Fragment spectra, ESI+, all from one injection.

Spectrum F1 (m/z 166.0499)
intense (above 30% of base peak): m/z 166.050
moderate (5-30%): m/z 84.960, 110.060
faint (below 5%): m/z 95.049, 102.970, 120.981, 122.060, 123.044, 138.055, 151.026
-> Probably not a sample metabolite as such: calcium adduct ion, CaC2H12N3O3+. Estimated probability 0.59. Eluted at 169 s.

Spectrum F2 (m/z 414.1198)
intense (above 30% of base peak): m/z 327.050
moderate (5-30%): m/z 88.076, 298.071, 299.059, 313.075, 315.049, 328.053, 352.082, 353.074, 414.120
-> Tentative composition C21H20NO8+. This scan alone may not settle the call. Estimated probability 0.76. Eluted at 151 s.
Peak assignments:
  88.076 C4H10NO+
  298.071 C16H12NO5+
  315.049 C16H11O7+ (loss of C5H9NO)
  327.050 C17H11O7+ (loss of C4H9NO)
  352.082 C19H14NO6+ (loss of C2H6O2)
  414.120 C21H20NO8+ precursor

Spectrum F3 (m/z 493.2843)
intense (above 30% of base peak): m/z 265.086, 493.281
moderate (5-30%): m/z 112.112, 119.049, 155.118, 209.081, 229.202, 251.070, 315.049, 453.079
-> [M+H]+ of C28H36N4O4; a weak lead is O=C1C2c3cc(ccc3OC2c2ccc(O)cc2)C2CC(O)=NCCCN1CCCCNCCCN2 or something close to it. Estimated probability 0.51. Eluted at 172 s.
Chance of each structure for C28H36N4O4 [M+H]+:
  O=C1C2c3cc(ccc3OC2c2ccc(O)cc2)C2CC(O)=NCCCN1CCCCNCCCN2: 0.38
  O=C1CC2NCCCNCCCCN(CCCN1)C(=O)C=Cc1ccc(O)c(c1)Oc1ccc2cc1: 0.12
  O=C1CC2NCCCNCCCCN(CCCN1)C(=O)C1c3c(cccc32)OC1c1ccc(O)cc1: 0.06
  something else: 0.44
Peak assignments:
  112.112 C7H14N+
  119.049 C8H7O+
  155.118 C8H15N2O+
  209.081 C11H13O4+
  229.202 C11H25N4O+
  251.070 C16H11O3+
  265.086 C17H13O3+
  493.281 C28H37N4O4+ precursor

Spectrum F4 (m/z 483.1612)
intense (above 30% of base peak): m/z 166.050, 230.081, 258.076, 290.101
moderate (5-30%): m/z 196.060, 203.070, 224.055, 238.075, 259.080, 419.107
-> No confident formula. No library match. Eluted at 159 s.

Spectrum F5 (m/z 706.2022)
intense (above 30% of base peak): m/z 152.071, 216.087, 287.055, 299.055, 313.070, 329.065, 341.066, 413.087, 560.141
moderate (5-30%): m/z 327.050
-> By mass alone: 152.071 C8H10NO2+. No confident formula. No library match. Eluted at 177 s.

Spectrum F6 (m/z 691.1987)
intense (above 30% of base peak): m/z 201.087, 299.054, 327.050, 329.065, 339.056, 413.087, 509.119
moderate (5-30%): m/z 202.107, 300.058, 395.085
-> No confident formula. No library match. Eluted at 155 s.

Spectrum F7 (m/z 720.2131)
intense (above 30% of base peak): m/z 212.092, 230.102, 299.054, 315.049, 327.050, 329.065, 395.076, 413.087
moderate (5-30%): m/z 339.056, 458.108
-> Tentative composition C33H38NO17+. This ion alone may not settle the call. Estimated probability 0.50. Eluted at 168 s.
Peak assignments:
  212.092 C10H14NO4+
  230.102 C10H16NO5+
  299.054 C16H11O6+
  315.049 C16H11O7+
  327.050 C17H11O7+
  329.065 C17H13O7+
  339.056 C11H15O12+
  395.076 C21H15O8+
  413.087 C21H17O9+
  458.108 C22H20NO10+

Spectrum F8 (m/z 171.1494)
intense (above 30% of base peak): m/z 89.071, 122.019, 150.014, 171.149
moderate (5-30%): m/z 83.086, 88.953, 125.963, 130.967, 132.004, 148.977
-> Tentative composition C9H19N2O+. This spectrum alone may not be enough to confirm it. Much of the strong signal is not assigned to this ion. Eluted at 179 s.

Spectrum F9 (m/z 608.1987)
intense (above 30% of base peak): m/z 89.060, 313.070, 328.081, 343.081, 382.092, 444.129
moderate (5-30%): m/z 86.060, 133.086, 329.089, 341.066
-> Likely formula C28H33NO14 ([M+H]+, ion C28H34NO14+). Estimated probability 0.81. Eluted at 147 s.
Peak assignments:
  86.060 C4H8NO+
  89.060 C4H9O2+
  133.086 C6H13O3+
  313.070 C17H13O6+
  328.081 C17H14NO6+
  329.089 C17H15NO6+•
  341.066 C18H13O7+
  343.081 C18H15O7+
  382.092 C20H16NO7+
  444.129 C22H22NO9+

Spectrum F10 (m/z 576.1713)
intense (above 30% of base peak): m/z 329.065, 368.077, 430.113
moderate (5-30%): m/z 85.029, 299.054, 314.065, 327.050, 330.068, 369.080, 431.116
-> Tentative composition C27H30NO13+. Estimated probability 0.68. Eluted at 150 s.
Peak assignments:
  85.029 C4H5O2+
  299.054 C16H11O6+
  314.065 C16H12NO6+
  327.050 C17H11O7+
  329.065 C17H13O7+
  368.077 C19H14NO7+
  430.113 C21H20NO9+

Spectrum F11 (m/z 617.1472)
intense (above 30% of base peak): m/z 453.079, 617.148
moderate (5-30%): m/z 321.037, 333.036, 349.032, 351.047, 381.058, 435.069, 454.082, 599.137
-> [M+Na]+ of C27H30O15; probably 2''-O-rhamnosylisoorietin, CC1OC(OC2C(c3c(O)cc4oc(-c5ccc(O)c(O)c5)cc(=O)c4c3O)OC(CO)C(O)C2O)C(O)C(O)C1O or a near isomer. Estimated probability 0.85. Eluted at 170 s.
Chance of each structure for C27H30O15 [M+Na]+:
  2''-O-rhamnosylisoorietin, CC1OC(OC2C(c3c(O)cc4oc(-c5ccc(O)c(O)c5)cc(=O)c4c3O)OC(CO)C(O)C2O)C(O)C(O)C1O: 0.33
  Orientin 2''-O-rhamnoside, CC1OC(OC2C(c3c(O)cc(O)c4c(=O)cc(-c5ccc(O)c(O)c5)oc34)OC(CO)C(O)C2O)C(O)C(O)C1O: 0.04
  something else: 0.63
Peak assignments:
  321.037 C16H10NaO6+
  333.036 C17H10NaO6+
  349.032 C17H10NaO7+
  351.047 C17H12NaO7+
  381.058 C18H14NaO8+
  435.069 C21H16NaO9+
  453.079 C21H18NaO10+
  599.137 C27H28NaO14+ (loss of H2O)
  617.148 C27H30NaO15+ precursor

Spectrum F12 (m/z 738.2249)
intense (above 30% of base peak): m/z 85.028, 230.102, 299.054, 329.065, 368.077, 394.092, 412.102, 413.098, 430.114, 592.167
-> Tentative composition C33H40NO18+. Estimated probability 0.56. Eluted at 158 s.
Peak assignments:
  85.028 C4H5O2+
  230.102 C10H16NO5+
  299.054 C16H11O6+
  329.065 C17H13O7+
  368.077 C19H14NO7+
  394.092 C21H16NO7+
  412.102 C21H18NO8+
  430.114 C21H20NO9+
  592.167 C27H30NO14+

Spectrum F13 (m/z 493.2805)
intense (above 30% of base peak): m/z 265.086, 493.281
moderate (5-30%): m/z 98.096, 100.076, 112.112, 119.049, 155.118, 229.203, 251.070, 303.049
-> [M+H]+ of C28H36N4O4; a weak lead is O=C1C2c3cc(ccc3OC2c2ccc(O)cc2)C2CC(O)=NCCCN1CCCCNCCCN2 or something close to it. Estimated probability 0.51. Eluted at 163 s.
Chance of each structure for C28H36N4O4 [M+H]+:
  O=C1C2c3cc(ccc3OC2c2ccc(O)cc2)C2CC(O)=NCCCN1CCCCNCCCN2: 0.38
  O=C1CC2NCCCNCCCCN(CCCN1)C(=O)C=Cc1ccc(O)c(c1)Oc1ccc2cc1: 0.10
  O=C1CC2NCCCNCCCCN(CCCN1)C(=O)C1c3c(cccc32)OC1c1ccc(O)cc1: 0.05
  something else: 0.47
Peak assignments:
  98.096 C6H12N+
  100.076 C5H10NO+
  112.112 C7H14N+
  119.049 C8H7O+
  155.118 C8H15N2O+
  229.203 C11H25N4O+
  251.070 C16H11O3+
  265.086 C17H13O3+
  493.281 C28H37N4O4+ precursor

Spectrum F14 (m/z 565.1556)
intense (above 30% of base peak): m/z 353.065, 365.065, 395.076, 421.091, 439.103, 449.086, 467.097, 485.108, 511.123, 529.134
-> [M+H]+ of C26H28O14; a weak lead is CC1OC(c2c(O)c(C3OCC(O)C(O)C3O)c3oc(-c4ccc(O)c(O)c4)cc(=O)c3c2O)C(O)C(O)C1O or something close to it. Estimated probability 0.51. Eluted at 152 s.
Chance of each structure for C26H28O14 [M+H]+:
  CC1OC(c2c(O)c(C3OCC(O)C(O)C3O)c3oc(-c4ccc(O)c(O)c4)cc(=O)c3c2O)C(O)C(O)C1O: 0.18
  CC1OC(c2c(O)c(C3OCC(O)C(O)C3O)c(O)c3c(=O)cc(-c4ccc(O)c(O)c4)oc23)C(O)C(O)C1O: 0.10
  something else: 0.72
Peak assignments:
  353.065 C19H13O7+
  421.091 C23H17O8+
  439.103 C23H19O9+
  449.086 C24H17O9+
  467.097 C24H19O10+ (loss of C2H10O4)
  485.108 C24H21O11+ (loss of C2H8O3)
  511.123 C26H23O11+ (loss of 3 H2O)
  529.134 C26H25O12+ (loss of 2 H2O)

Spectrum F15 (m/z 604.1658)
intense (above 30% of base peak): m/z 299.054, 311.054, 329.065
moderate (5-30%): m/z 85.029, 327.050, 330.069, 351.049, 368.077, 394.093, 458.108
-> Tentative composition C28H30NO14+. Estimated probability 0.78. Eluted at 184 s.
Peak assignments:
  85.029 C4H5O2+
  299.054 C16H11O6+
  311.054 C17H11O6+
  327.050 C17H11O7+
  329.065 C17H13O7+
  351.049 C19H11O7+
  368.077 C19H14NO7+
  394.093 C21H16NO7+
  458.108 C22H20NO10+

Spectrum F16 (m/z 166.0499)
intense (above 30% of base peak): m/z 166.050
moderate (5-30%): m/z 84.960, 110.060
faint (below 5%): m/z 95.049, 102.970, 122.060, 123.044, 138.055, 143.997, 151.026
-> Probably not a sample metabolite as such: calcium adduct ion, CaC2H12N3O3+. Estimated probability 0.59. Eluted at 175 s.

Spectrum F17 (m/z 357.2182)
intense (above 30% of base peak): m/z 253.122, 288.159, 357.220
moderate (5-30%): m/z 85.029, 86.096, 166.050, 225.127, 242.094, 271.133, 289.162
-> By mass alone: 86.096 C5H12N+, 85.029 C4H5O2+. Possible markers: 86.096 (leucine or isoleucine immonium). Ranked ion formulas (unconfirmed): C21H29N2O3+ (score 0.14, explains 69%). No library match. Eluted at 177 s.

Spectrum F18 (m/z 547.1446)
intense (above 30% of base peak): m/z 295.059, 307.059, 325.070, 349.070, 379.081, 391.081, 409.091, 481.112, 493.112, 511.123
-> Composition C26H27O13+; not identified further. Likely class: Flavonoids. Estimated probability 1.00. Eluted at 181 s.
Peak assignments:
  295.059 C17H11O5+
  307.059 C18H11O5+
  325.070 C18H13O6+
  349.070 C20H13O6+
  379.081 C21H15O7+
  409.091 C22H17O8+
  481.112 C25H21O10+ (loss of CH6O3)
  493.112 C26H21O10+ (loss of 3 H2O)
  511.123 C26H23O11+ (loss of 2 H2O)

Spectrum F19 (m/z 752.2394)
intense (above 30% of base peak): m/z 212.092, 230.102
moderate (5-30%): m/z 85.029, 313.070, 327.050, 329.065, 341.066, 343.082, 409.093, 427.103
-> Tentative composition C34H42NO18+. Estimated probability 0.56. Eluted at 148 s.
Peak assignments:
  212.092 C10H14NO4+
  230.102 C10H16NO5+
  313.070 C17H13O6+
  327.050 C17H11O7+
  329.065 C17H13O7+
  341.066 C18H13O7+
  343.082 C18H15O7+
  409.093 C22H17O8+
  427.103 C22H19O9+

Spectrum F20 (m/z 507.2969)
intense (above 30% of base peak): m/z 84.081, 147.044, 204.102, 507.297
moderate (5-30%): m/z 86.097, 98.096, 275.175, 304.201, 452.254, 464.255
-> Likely formula C29H38N4O4 ([M+H]+, ion C29H39N4O4+). Estimated probability 0.88. Eluted at 147 s.
Peak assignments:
  84.081 C5H10N+
  86.097 C5H12N+
  98.096 C6H12N+
  147.044 C9H7O2+
  204.102 C12H14NO2+
  275.175 C16H23N2O2+
  304.201 C17H26N3O2+
  452.254 C26H34N3O4+ (loss of C3H5N)
  464.255 C27H34N3O4+ (loss of C2H5N)
  507.297 C29H39N4O4+ precursor

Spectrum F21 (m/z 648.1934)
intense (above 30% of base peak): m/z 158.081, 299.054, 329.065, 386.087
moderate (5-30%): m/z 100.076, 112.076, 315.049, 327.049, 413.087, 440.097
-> Tentative composition C30H34NO15+. This scan alone may not settle the call. Estimated probability 0.73. Eluted at 153 s.
Peak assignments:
  100.076 C5H10NO+
  112.076 C6H10NO+
  158.081 C7H12NO3+
  299.054 C16H11O6+
  315.049 C16H11O7+
  327.049 C17H11O7+
  329.065 C17H13O7+
  386.087 C19H16NO8+
  413.087 C21H17O9+
  440.097 C22H18NO9+

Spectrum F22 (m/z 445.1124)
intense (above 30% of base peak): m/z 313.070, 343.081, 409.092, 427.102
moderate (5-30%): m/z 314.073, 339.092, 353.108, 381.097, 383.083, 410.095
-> Likely formula C22H20O10 ([M+H]+, ion C22H21O10+). Estimated probability 0.74. Eluted at 183 s.
Peak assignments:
  313.070 C17H13O6+
  343.081 C18H15O7+
  381.097 C21H17O7+ (loss of CH2O2 + H2O)
  409.092 C22H17O8+ (loss of 2 H2O)
  427.102 C22H19O9+ (loss of H2O)

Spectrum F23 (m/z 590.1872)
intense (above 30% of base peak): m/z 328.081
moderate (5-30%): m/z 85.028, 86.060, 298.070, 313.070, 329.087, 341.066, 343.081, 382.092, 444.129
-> Tentative composition C28H32NO13+. Estimated probability 0.59. Eluted at 147 s.
Peak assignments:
  85.028 C4H5O2+
  86.060 C4H8NO+
  298.070 C16H12NO5+
  313.070 C17H13O6+
  328.081 C17H14NO6+
  341.066 C18H13O7+
  343.081 C18H15O7+
  382.092 C20H16NO7+
  444.129 C22H22NO9+

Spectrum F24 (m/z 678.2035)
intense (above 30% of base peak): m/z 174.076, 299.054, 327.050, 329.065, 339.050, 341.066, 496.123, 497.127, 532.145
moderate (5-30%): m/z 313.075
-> Likely formula C31H35NO16 ([M+H]+, ion C31H36NO16+). Estimated probability 0.74. Eluted at 176 s.
Peak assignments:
  174.076 C7H12NO4+
  299.054 C16H11O6+
  313.075 C10H17O11+
  327.050 C17H11O7+
  329.065 C17H13O7+
  339.050 C18H11O7+
  341.066 C18H13O7+
  496.123 C25H22NO10+
  532.145 C25H26NO12+

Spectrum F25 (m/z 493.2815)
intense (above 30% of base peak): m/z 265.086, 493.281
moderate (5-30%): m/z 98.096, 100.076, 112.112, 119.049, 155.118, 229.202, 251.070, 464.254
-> [M+H]+ of C28H36N4O4; a weak lead is O=C1C2c3cc(ccc3OC2c2ccc(O)cc2)C2CC(O)=NCCCN1CCCCNCCCN2 or something close to it. Estimated probability 0.51. Eluted at 157 s.
Chance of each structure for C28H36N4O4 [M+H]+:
  O=C1C2c3cc(ccc3OC2c2ccc(O)cc2)C2CC(O)=NCCCN1CCCCNCCCN2: 0.35
  O=C1CC2NCCCNCCCCN(CCCN1)C(=O)C=Cc1ccc(O)c(c1)Oc1ccc2cc1: 0.12
  O=C1CC2NCCCNCCCCN(CCCN1)C(=O)C1c3c(cccc32)OC1c1ccc(O)cc1: 0.11
  O=C1CC2NCCCCNCCCN(CCCN1)C(=O)C1c3cc2ccc3OC1c1ccc(O)cc1: 0.06
  something else: 0.36
Peak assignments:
  98.096 C6H12N+
  100.076 C5H10NO+
  112.112 C7H14N+
  119.049 C8H7O+
  155.118 C8H15N2O+
  229.202 C11H25N4O+
  251.070 C16H11O3+
  265.086 C17H13O3+
  464.254 C27H34N3O4+ (loss of CH3N)
  493.281 C28H37N4O4+ precursor

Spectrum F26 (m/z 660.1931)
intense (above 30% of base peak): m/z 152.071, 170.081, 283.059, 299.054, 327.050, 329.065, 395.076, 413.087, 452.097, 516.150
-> Ranked ion formulas (unconfirmed): C31H34NO15+ (score 0.75, explains 100%). If C31H34NO15+: assigned ions: 516.150 C25H26NO11+, 452.097 C23H18NO9+, 413.087 C21H17O9+, 395.076 C21H15O8+, 329.065 C17H13O7+, 327.050 C17H11O7+, 299.054 C16H11O6+, 283.059 C16H11O5+, 170.081 C8H12NO3+, 152.071 C8H10NO2+. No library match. Eluted at 184 s.

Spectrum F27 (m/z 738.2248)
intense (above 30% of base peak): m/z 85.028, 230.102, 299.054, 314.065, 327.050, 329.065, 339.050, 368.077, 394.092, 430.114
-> Likely formula C33H39NO18 ([M+H]+, ion C33H40NO18+). Estimated probability 0.89. Eluted at 152 s.
Peak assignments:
  85.028 C4H5O2+
  230.102 C10H16NO5+
  299.054 C16H11O6+
  314.065 C16H12NO6+
  327.050 C17H11O7+
  329.065 C17H13O7+
  339.050 C18H11O7+
  368.077 C19H14NO7+
  394.092 C21H16NO7+
  430.114 C21H20NO9+

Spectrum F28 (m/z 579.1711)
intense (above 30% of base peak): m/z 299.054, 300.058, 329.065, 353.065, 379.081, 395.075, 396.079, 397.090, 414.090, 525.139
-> Composition C27H31O14+; not identified further. This scan alone may not settle the call. Estimated probability 0.97. Eluted at 162 s.
Chance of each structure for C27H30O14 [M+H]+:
  Rhoifolin, CC1OC(OC2C(Oc3cc(O)c4c(=O)cc(-c5ccc(O)cc5)oc4c3)OC(CO)C(O)C2O)C(O)C(O)C1O: 0.15
  CC1OC(OC2OC(COc3cc(O)c4c(=O)cc(-c5ccc(O)cc5)oc4c3)C(O)C(O)C2O)C(O)C(O)C1O: 0.06
  Cc1c(OC2OC(CO)C(O)C(O)C2OC2OC(C)C(O)C(O)C2O)cc2c(c1O)C(=O)c1ccc(O)cc1C2=O: 0.05
  CC1OC(OC2C(Oc3ccc(-c4coc5cc(O)cc(O)c5c4=O)cc3)OC(CO)C(O)C2O)C(O)C(O)C1O: 0.03
  Isorhoifolin, CC1OC(OCC2OC(Oc3cc(O)c4c(=O)cc(-c5ccc(O)cc5)oc4c3)C(O)C(O)C2O)C(O)C(O)C1O: 0.03
  something else: 0.68
Peak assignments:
  299.054 C16H11O6+
  329.065 C17H13O7+
  353.065 C19H13O7+
  397.090 C21H17O8+
  525.139 C27H25O11+ (loss of 3 H2O)

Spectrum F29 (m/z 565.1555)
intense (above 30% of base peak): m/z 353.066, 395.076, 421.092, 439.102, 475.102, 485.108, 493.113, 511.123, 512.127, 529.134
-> [M+H]+ of C26H28O14; a weak lead is CC1OC(c2c(O)c(C3OCC(O)C(O)C3O)c3oc(-c4ccc(O)c(O)c4)cc(=O)c3c2O)C(O)C(O)C1O or something close to it. Estimated probability 0.51. Eluted at 147 s.
Chance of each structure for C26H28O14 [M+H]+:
  CC1OC(c2c(O)c(C3OCC(O)C(O)C3O)c3oc(-c4ccc(O)c(O)c4)cc(=O)c3c2O)C(O)C(O)C1O: 0.18
  CC1OC(c2c(O)c(C3OCC(O)C(O)C3O)c(O)c3c(=O)cc(-c4ccc(O)c(O)c4)oc23)C(O)C(O)C1O: 0.10
  something else: 0.72
Peak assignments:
  353.066 C19H13O7+
  421.092 C23H17O8+
  439.102 C23H19O9+
  475.102 C26H19O9+ (loss of H10O5)
  485.108 C24H21O11+ (loss of C2H8O3)
  493.113 C26H21O10+ (loss of H8O4)
  511.123 C26H23O11+ (loss of 3 H2O)
  529.134 C26H25O12+ (loss of 2 H2O)

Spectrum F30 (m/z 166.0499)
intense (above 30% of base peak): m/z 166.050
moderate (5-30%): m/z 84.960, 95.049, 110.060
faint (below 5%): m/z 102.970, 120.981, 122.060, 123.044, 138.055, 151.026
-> Probably not a sample metabolite as such: calcium adduct ion, CaC2H12N3O3+. Estimated probability 0.59. Eluted at 181 s.

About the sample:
Species: Zea mays
Instrument: Q-Exactive
Study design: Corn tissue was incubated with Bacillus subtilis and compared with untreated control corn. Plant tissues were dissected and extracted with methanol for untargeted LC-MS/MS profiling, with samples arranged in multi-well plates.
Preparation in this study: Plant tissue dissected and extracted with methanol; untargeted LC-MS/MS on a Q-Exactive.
Extract: methanol
Treatment: untreated control
Material: corn plant tissue
Data set: Corn-Bacillus Interaction V
